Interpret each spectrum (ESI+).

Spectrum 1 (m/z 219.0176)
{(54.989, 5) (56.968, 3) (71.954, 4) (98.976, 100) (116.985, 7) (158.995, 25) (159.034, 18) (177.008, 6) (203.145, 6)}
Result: Likely metal adduct ion. Retention 60 s.

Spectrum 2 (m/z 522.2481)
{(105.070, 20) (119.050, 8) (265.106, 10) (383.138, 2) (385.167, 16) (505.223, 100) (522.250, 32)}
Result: Mass differences fit NH3 to 505.223. By mass alone: 105.070 C8H9+. Formula: undetermined. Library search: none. Retention 62 s.

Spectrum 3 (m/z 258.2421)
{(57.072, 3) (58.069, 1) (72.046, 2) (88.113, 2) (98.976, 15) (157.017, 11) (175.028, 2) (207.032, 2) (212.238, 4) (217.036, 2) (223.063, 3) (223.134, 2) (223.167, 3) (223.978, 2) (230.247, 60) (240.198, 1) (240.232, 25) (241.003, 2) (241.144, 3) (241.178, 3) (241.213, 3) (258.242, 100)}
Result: Mass differences fit H2O to 240.232, CO to 230.247. Candidate ion formulas, none certain: C15H32NO2+ (36% of fragment height). Top candidate: [M+H]+ of C15H31NO2. Under C15H32NO2+: fragments: 240.232 C15H30NO+, 230.247 C14H32NO+, 212.238 C14H30N+, 88.113 C5H14N+. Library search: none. Retention 78 s.

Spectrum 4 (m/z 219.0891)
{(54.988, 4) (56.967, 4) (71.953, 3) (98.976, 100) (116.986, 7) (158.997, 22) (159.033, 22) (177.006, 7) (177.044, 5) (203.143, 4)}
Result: Likely metal adduct ion. Retention 79 s.

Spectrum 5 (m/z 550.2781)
{(119.048, 3) (119.085, 36) [C9H11+] (129.052, 2) (265.107, 7) [C14H17O5+] (399.182, 5) [C23H27O6+] (413.163, 2) (533.255, 100) [C32H37O7+ loss of NH3] (550.280, 36) [C32H40NO7+ (precursor)]}
Result: Ion formula probably C32H40NO7+. Retention 80 s.

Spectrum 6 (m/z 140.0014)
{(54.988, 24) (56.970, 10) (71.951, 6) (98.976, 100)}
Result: Likely inorganic or metal-containing ion. Retention 84 s.

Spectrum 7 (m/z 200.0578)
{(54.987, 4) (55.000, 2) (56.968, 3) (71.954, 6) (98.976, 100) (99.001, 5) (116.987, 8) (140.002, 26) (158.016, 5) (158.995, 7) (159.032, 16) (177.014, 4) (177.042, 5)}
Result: Probably not a sample metabolite as such: calcium adduct ion, CaC7H14NO3+. Retention 85 s.

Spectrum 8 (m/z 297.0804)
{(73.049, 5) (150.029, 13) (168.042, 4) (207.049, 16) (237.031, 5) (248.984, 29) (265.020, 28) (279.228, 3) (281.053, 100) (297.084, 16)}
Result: Likely siloxane background ion. Retention 87 s.

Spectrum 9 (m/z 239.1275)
{(55.058, 4) (59.049, 5) [C3H7O+] (59.055, 6) (77.040, 2) (79.056, 5) (105.036, 65) (123.077, 9) (163.074, 100) [C10H11O2+ loss of C3H8O2] (177.106, 15) (193.173, 4) (223.124, 8) (239.126, 21) [C13H19O4+ (precursor)]}
Result: Ion formula probably C13H19O4+. This spectrum alone may not be enough to confirm it. Retention 89 s.
Possible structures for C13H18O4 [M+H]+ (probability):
- 1-(2-hydroxypropoxy)propan-2-yl benzoate, CC(O)COCC(C)OC(=O)c1ccccc1: 0.11
- 1-(1-hydroxypropan-2-yloxy)propan-2-yl benzoate, CC(CO)OCC(C)OC(=O)c1ccccc1: 0.03
- something else: 0.86

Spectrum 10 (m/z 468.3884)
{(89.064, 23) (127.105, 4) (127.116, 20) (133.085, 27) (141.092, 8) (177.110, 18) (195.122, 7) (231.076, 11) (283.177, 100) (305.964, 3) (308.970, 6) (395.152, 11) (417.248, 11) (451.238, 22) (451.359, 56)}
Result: Ion formula probably C24H54NO7+. This spectrum alone may not be enough to confirm it. Retention 90 s.

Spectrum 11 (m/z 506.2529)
{(105.071, 25) [C8H9+] (111.046, 2) (119.050, 5) [C8H7O+] (209.127, 3) (249.112, 19) [C14H17O4+] (293.104, 2) (369.167, 16) [C22H25O5+] (383.143, 6) (489.226, 100) [C30H33O6+ loss of NH3] (506.255, 17) [C30H36NO6+ (precursor)]}
Result: Ion formula probably C30H36NO6+. Retention 90 s.

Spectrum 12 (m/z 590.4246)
{(89.064, 1) (102.129, 7) (121.064, 1) (131.072, 1) (133.087, 2) (165.093, 3) (177.114, 2) (221.140, 1) (247.206, 3) [C17H27O+] (253.163, 2) [C11H25O6+] (289.259, 1) (291.231, 3) [C19H31O2+] (291.247, 2) (335.262, 2) (441.323, 1) (447.256, 6) [C22H39O9+] (573.400, 28) [C31H57O9+ loss of NH3] (573.443, 1) (590.428, 100) [C31H60NO9+ (precursor)]}
Result: Tentatively CCCCCCCCCc1ccc(OCCOCCOCCOCCOCCOCCOCCOCCO)cc1 or a related isomer (C31H56O9, [M+NH4]+). Retention 91 s.
Possible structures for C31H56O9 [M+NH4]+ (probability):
- CCCCCCCCCc1ccc(OCCOCCOCCOCCOCCOCCOCCOCCO)cc1: 0.43
- CCCCCCC(C)(C)c1ccc(OCCOCCOCCOCCOCCOCCOCCOCCO)cc1: 0.11
- CCCCC(CCCC)c1ccc(OCCOCCOCCOCCOCCOCCOCCOCCO)cc1: 0.04
- CCC(C)CCC(CC)c1ccc(OCCOCCOCCOCCOCCOCCOCCOCCO)cc1: 0.04
- something else: 0.38

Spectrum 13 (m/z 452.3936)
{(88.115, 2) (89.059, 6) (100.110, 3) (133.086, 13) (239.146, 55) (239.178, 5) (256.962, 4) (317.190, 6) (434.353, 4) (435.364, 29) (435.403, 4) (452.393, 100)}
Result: Ion formula probably C24H54NO6+. This spectrum alone may not be enough to confirm it. Retention 95 s.

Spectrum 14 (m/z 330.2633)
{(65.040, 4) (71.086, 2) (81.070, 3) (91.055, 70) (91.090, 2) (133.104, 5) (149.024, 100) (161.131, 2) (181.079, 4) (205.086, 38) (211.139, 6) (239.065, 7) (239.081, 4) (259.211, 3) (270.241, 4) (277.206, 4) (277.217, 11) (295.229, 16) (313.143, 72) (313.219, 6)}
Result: Composition C18H36NO4+; not identified further. Retention 100 s.

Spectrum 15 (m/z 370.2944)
{(57.072, 5) (57.079, 2) (71.087, 3) (85.102, 5) (89.067, 4) (93.074, 10) (121.066, 17) (165.045, 3) (165.091, 12) [C10H13O2+] (165.950, 3) (209.118, 3) (227.128, 100) [C12H19O4+] (241.145, 9) (317.286, 2) (334.308, 3) (335.227, 3) (335.300, 8) (352.334, 11) (353.252, 13) (353.266, 9) [C21H37O4+ loss of NH3] (353.331, 2) (370.296, 39) [C21H40NO4+ (precursor)]}
Result: Ion formula probably C21H40NO4+. This spectrum alone may not be enough to confirm it. Retention 100 s.

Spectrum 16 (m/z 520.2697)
{(105.070, 11) [C8H9+] (119.051, 3) (119.085, 14) [C9H11+] (133.064, 5) [C9H9O+] (249.112, 14) [C14H17O4+] (263.127, 3) (369.171, 3) (383.146, 3) (383.187, 7) (503.243, 100) [C31H35O6+ loss of NH3] (520.266, 17) [C31H38NO6+ (precursor)]}
Result: Ion formula probably C31H38NO6+. Retention 101 s.

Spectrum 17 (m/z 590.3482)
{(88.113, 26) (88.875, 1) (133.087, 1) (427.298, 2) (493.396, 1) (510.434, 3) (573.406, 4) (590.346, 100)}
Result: By mass alone: 88.113 C5H14N+. Candidate ion formulas, none certain: C36H48NO6+ (58% of fragment height). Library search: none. Retention 101 s.

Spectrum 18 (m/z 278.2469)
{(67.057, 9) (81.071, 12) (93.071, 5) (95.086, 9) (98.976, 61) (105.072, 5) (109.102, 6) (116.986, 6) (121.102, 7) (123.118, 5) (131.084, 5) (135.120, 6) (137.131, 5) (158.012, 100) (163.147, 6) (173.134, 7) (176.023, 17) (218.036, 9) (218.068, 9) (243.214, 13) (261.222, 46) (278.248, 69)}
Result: By mass alone: 123.118 C9H15+, 121.102 C9H13+, 109.102 C8H13+, 95.086 C7H11+. Formula: undetermined. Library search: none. Retention 102 s.

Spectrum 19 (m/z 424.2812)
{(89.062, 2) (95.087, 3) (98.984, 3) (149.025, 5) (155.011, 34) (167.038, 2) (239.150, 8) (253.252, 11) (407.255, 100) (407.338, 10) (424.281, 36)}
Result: Mass differences fit NH3 to 407.255. Candidate ion formulas, none certain: C20H43NO6P+ (70% of fragment height). Under C20H43NO6P+: assigned ions: 407.255 C20H40O6P+, 253.252 C17H33O+, 155.011 C3H8O5P+. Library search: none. Retention 105 s.

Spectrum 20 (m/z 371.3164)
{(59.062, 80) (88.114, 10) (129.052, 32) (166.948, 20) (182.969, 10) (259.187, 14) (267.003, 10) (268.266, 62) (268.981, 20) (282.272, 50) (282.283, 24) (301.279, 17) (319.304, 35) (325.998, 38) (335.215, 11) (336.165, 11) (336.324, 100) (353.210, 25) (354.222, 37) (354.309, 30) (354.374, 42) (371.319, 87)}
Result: Ion formula probably C22H43O4+. This spectrum alone may not be enough to confirm it. Retention 108 s.

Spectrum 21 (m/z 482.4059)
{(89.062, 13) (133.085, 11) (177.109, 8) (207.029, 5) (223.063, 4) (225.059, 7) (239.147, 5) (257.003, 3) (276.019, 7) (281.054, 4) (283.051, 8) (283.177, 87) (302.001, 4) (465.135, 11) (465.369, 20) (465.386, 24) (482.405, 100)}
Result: Ion formula probably C25H56NO7+. This spectrum alone may not be enough to confirm it. Retention 111 s.

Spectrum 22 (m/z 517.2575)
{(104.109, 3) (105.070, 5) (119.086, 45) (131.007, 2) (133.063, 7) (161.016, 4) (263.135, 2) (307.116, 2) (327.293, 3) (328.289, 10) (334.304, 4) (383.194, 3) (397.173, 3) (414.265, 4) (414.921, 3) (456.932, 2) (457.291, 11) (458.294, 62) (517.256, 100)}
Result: By mass alone: 119.086 C9H11+, 105.070 C8H9+. Formula: undetermined. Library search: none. Retention 114 s.

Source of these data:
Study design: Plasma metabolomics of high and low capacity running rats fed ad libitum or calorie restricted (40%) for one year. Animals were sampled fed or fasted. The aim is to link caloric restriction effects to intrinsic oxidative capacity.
This injection: method: reversed phase LC-QTOF; material: lipid standards; run type: standard
Title: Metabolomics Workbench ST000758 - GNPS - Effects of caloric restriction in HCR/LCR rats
